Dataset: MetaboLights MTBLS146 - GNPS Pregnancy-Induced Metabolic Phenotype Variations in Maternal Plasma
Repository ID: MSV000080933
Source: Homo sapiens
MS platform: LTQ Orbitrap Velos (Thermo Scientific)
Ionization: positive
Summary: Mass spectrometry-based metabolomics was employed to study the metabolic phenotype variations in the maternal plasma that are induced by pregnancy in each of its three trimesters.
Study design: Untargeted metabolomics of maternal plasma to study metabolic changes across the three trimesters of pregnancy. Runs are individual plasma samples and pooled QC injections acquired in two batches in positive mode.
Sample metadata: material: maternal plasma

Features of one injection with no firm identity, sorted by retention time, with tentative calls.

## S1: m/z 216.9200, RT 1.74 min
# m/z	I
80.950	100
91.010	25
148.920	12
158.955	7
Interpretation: Reads as inorganic or metal-containing ion. (p = 0.65)

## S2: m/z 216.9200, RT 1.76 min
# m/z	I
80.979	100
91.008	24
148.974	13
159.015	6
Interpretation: Reads as inorganic or metal-containing ion. (p = 0.65)

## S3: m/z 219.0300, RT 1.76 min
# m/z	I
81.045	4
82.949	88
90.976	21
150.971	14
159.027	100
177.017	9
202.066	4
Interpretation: Reads as inorganic or metal-containing ion. A better scan would help confirm this. (p = 0.78)
